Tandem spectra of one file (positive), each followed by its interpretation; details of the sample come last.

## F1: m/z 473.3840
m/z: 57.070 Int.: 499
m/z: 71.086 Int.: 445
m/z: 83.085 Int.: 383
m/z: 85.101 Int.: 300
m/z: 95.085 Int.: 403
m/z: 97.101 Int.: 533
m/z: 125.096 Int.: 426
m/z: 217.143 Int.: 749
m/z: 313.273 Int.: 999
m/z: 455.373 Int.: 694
Ion formula probably C27H53O6+. Retention 8.6 min.
Peak formulas, by exact mass: 57.070 C4H9+; 71.086 C5H11+; 83.085 C6H11+; 85.101 C6H13+; 95.085 C7H11+; 97.101 C7H13+; 125.096 C8H13O+; 217.143 C11H21O4+; 313.273 C19H37O3+ loss of C8H16O3; 455.373 C27H51O5+ loss of H2O

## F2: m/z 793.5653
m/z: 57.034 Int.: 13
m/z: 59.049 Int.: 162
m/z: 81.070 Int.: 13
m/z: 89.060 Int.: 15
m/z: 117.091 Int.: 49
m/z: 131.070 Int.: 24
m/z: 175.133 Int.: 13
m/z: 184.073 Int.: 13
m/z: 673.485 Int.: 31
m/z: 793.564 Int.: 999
Likely formula C40H82O13 ([M+Na]+, ion C40H82NaO13+). This ion alone may not settle the call. Retention 8.6 min.
Peak formulas, by exact mass: 57.034 C3H5O+; 59.049 C3H7O+; 81.070 C6H9+; 89.060 C4H9O2+; 117.091 C6H13O2+; 131.070 C6H11O3+; 175.133 C9H19O3+; 673.485 C35H70NaO10+ loss of C5H12O3; 793.564 C40H82NaO13+ precursor

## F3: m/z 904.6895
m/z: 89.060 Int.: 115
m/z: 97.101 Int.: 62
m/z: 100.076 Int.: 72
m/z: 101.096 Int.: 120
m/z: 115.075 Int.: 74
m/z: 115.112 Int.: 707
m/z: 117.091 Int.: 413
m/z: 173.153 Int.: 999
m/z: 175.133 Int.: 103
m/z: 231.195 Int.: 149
Ion formula probably C46H98NO15+. Retention 8.6 min.
Peak formulas, by exact mass: 89.060 C4H9O2+; 97.101 C7H13+; 101.096 C6H13O+; 115.075 C6H11O2+; 115.112 C7H15O+; 117.091 C6H13O2+; 173.153 C10H21O2+; 175.133 C9H19O3+; 231.195 C13H27O3+
Ranked candidates for C46H94O15 [M+NH4]+: CCCCOCC(C)OCC(C)OCC(C)OCC(C)OCC(C)OCC(C)OCC(C)OCC(C)OCC(C)OCC(C)OCC(C)OCC(C)OCC(C)OCC(C)O, p=43%; CCCCOC(C)COC(C)COC(C)COC(C)COC(C)COC(C)COC(C)COC(C)COC(C)COC(C)COC(C)COC(C)COC(C)COC(C)CO, p=9%; something else, p=48%

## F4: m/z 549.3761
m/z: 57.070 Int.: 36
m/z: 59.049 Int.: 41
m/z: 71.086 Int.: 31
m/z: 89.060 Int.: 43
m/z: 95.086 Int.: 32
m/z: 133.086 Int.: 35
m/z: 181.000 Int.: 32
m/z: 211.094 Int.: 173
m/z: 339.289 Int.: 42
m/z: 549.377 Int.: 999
Ion formula probably C30H54NaO7+. Retention 8.6 min.
Peak formulas, by exact mass: 57.070 C4H9+; 59.049 C3H7O+; 71.086 C5H11+; 95.086 C7H11+; 211.094 C9H16NaO4+; 339.289 C21H39O3+; 549.377 C30H54NaO7+ precursor

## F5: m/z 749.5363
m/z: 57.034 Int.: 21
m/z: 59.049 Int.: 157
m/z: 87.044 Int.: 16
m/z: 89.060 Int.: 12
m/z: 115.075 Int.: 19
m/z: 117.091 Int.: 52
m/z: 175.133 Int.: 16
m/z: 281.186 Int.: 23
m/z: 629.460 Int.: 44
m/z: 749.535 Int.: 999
[M+Na]+ of C38H78O12; a weak lead is CCCCCCCCCCCCCCCCOCCOCCOCCOCCOCCOCCOCCOCCOCCOCCOCCO or something close to it. Class: Organooxygen compounds. This ion alone may not settle the call. Retention 8.6 min.
Peak formulas, by exact mass: 57.034 C3H5O+; 59.049 C3H7O+; 87.044 C4H7O2+; 89.060 C4H9O2+; 115.075 C6H11O2+; 117.091 C6H13O2+; 175.133 C9H19O3+; 749.535 C38H78NaO12+ precursor

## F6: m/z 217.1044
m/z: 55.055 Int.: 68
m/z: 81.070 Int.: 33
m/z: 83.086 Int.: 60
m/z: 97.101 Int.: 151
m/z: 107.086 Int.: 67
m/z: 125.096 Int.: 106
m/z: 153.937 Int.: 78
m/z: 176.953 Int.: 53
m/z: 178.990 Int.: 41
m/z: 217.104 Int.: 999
Likely formula C8H18O5 ([M+Na]+, ion C8H18NaO5+). Retention 8.6 min.
Peak formulas, by exact mass: 55.055 C4H7+ loss of C4H11NaO5; 81.070 C6H9+ loss of C2H9NaO5; 83.086 C6H11+ loss of C2H7NaO5; 97.101 C7H13+ loss of CH5NaO5; 107.086 C8H11+ loss of H7NaO5; 125.096 C8H13O+ loss of H5NaO4; 217.104 C8H18NaO5+ precursor

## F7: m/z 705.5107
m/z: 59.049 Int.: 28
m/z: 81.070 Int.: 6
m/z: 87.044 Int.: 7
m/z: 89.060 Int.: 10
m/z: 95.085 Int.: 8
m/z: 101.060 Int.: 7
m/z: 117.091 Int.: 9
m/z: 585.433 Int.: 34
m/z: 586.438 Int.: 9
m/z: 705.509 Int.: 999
Likely formula C36H74O11 ([M+Na]+, ion C36H74NaO11+). This ion alone may not settle the call. Retention 8.7 min.
Peak formulas, by exact mass: 59.049 C3H7O+; 81.070 C6H9+; 87.044 C4H7O2+; 89.060 C4H9O2+; 95.085 C7H11+; 101.060 C5H9O2+; 117.091 C6H13O2+; 585.433 C31H62NaO8+ loss of C5H12O3; 705.509 C36H74NaO11+ precursor

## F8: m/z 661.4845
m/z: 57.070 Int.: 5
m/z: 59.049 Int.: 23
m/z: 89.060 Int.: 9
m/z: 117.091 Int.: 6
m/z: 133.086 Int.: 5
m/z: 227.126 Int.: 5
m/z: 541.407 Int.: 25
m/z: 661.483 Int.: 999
Likely formula C34H70O10 ([M+Na]+, ion C34H70NaO10+). This ion alone may not settle the call. Retention 8.7 min.
Peak formulas, by exact mass: 57.070 C4H9+; 59.049 C3H7O+; 117.091 C6H13O2+; 541.407 C29H58NaO7+ loss of C5H12O3; 661.483 C34H70NaO10+ precursor

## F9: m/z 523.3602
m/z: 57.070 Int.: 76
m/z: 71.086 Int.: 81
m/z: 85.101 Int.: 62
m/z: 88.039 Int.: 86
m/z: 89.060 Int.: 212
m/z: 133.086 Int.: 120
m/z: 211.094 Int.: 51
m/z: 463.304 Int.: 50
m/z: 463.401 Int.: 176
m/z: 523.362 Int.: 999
Ion formula probably C28H52NaO7+. This scan alone may not settle the call. Retention 8.7 min.
Peak formulas, by exact mass: 57.070 C4H9+; 71.086 C5H11+; 85.101 C6H13+; 211.094 C9H16NaO4+; 463.304 C25H44NaO6+ loss of C3H8O; 523.362 C28H52NaO7+ precursor

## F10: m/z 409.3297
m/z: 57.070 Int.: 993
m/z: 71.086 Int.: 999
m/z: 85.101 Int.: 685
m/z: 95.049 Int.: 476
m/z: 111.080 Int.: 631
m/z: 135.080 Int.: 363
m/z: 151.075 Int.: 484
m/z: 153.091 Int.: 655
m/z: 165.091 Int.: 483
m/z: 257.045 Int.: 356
Low-mass fragments fit 135.080 C9H11O+, 111.080 C7H11O+, 95.049 C6H7O+, 85.101 C6H13+, 71.086 C5H11+, 57.070 C4H9+. Candidate ion formulas, none certain: C25H45O4+, score 0.38. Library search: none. Retention 8.7 min.

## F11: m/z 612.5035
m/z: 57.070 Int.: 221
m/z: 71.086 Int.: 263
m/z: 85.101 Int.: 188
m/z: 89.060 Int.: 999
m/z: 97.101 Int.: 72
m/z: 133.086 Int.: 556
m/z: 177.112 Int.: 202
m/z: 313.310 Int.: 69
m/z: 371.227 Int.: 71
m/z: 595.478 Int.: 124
[M+NH4]+ of C32H66O9; a weak lead is CCCCCCCCCCCCOCCOCCOCCOCCOCCOCCOCCOCCOCCCC or something close to it. Class: Organooxygen compounds. Retention 8.7 min.
Peak formulas, by exact mass: 57.070 C4H9+; 71.086 C5H11+; 85.101 C6H13+; 97.101 C7H13+; 313.310 C20H41O2+; 371.227 C16H35O9+; 595.478 C32H67O9+ loss of NH3
Ranked candidates for C32H66O9 [M+NH4]+: CCCCCCCCCCCCOCCOCCOCCOCCOCCOCCOCCOCCOCCCC, p=63%; CCCCCCCCCCCCCCCCOCCOCCOCCOCCOCCOCCOCCOCCO, p=4%; something else, p=33%

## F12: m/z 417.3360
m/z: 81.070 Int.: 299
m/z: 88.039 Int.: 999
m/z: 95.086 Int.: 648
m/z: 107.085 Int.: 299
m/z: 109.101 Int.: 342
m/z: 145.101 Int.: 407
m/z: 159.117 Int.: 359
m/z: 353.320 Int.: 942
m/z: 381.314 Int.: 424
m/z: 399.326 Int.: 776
Likely formula C27H44O3 ([M+H]+, ion C27H45O3+). Class: Steroids and steroid derivatives. Retention 8.7 min.
Peak formulas, by exact mass: 81.070 C6H9+; 95.086 C7H11+; 107.085 C8H11+; 109.101 C8H13+; 145.101 C11H13+; 159.117 C12H15+; 353.320 C26H41+ loss of CH2O2 + H2O; 381.314 C27H41O+ loss of 2 H2O; 399.326 C27H43O2+ loss of H2O

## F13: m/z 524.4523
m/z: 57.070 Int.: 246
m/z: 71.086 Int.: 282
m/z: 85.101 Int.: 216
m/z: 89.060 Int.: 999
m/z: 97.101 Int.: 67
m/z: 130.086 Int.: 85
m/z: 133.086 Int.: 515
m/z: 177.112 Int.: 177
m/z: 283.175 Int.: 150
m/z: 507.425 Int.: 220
[M+NH4]+ of C28H58O7; a weak lead is CCCCCCCCCCCCCCCCOCCOCCOCCOCCOCCOCCO or something close to it. Class: Organooxygen compounds. Retention 8.7 min.
Peak formulas, by exact mass: 57.070 C4H9+; 71.086 C5H11+; 85.101 C6H13+; 97.101 C7H13+; 283.175 C12H27O7+; 507.425 C28H59O7+ loss of NH3
Ranked candidates for C28H58O7 [M+NH4]+: CCCCCCCCCCCCCCCCOCCOCCOCCOCCOCCOCCO, p=64%; something else, p=36%

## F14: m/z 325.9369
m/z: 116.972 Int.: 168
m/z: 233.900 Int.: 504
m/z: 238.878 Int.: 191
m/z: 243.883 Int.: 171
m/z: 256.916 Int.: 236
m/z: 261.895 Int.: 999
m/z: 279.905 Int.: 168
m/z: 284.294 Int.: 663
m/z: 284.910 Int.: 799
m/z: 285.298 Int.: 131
Likely inorganic or metal-containing ion. Retention 8.8 min.

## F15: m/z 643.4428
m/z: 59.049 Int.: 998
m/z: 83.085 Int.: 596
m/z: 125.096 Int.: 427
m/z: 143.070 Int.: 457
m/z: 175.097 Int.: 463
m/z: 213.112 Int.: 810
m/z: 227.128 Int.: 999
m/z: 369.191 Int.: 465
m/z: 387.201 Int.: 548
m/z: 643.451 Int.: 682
Candidate ion formulas, none certain: C35H63O10+, score 0.67. If right, neutral C35H62O10, [M+H]+. If C35H63O10+: peaks explained: 387.201 C19H31O8+, 369.191 C19H29O7+, 227.128 C12H19O4+, 213.112 C11H17O4+, 175.097 C8H15O4+, 143.070 C7H11O3+, 125.096 C8H13O+, 83.085 C6H11+, 59.049 C3H7O+. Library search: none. Retention 8.8 min.

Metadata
Source given for the study: built environment
MS platform: Q Exactive
Preparation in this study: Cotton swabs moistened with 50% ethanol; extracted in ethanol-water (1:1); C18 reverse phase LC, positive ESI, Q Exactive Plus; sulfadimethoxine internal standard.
Setting: research building
Method: C18 positive ESI Q Exactive Plus
Extract: 50% ethanol
Surface location: couch_Rarmrest
Material: leather surface swab
Title: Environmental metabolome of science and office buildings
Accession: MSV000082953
